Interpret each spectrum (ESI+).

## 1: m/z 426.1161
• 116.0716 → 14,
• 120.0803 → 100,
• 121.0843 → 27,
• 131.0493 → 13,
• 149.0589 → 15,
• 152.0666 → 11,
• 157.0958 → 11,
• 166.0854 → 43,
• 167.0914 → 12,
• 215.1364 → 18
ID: By mass alone: 120.0803 C8H10N+, 116.0716 C5H10NO2+. Possible markers: 120.0803 (phenylalanine immonium). Formula: undetermined. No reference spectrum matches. Retention time: 1.1 min.

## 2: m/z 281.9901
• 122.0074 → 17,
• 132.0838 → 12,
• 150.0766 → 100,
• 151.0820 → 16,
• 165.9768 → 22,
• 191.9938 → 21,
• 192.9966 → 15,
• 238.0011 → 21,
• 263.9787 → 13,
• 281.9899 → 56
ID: Precursor loses H2O to 263.9787, CO2 to 238.0011. Formula: undetermined. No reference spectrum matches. Retention time: 1.3 min.

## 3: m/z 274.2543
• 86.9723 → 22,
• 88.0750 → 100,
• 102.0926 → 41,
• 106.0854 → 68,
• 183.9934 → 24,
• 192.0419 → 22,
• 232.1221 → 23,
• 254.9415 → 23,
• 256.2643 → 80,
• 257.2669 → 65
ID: Formula: undetermined. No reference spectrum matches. Retention time: 4.4 min.

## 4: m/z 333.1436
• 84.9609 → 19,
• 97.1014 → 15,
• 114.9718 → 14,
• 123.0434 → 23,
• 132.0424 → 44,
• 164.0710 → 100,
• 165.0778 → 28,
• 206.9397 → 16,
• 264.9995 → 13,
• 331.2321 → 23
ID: By mass alone: 97.1014 C7H13+. Tentative formulas, best first: C17H21N2O5+ (40% of fragment height). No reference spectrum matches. Retention time: 4.8 min.

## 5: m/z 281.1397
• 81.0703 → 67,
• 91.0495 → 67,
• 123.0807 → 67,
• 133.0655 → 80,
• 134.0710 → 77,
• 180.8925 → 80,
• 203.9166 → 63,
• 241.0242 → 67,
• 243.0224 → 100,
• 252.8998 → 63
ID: Ion formula probably C15H21O5+. The call may need more than this one scan. Some main peaks are unassigned, so the spectrum may be mixed. Retention time: 6.2 min.

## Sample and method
Species: Bacteroides vulgatus
Mass spectrometer: maXis
Time: 72 h anaerobic incubation
Method: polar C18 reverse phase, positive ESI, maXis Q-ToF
Extract: methanol
Strain: Bacteroides vulgatus CL09T03C04
Medium: fecal culture medium with bile salts
Material: bacterial culture
Project: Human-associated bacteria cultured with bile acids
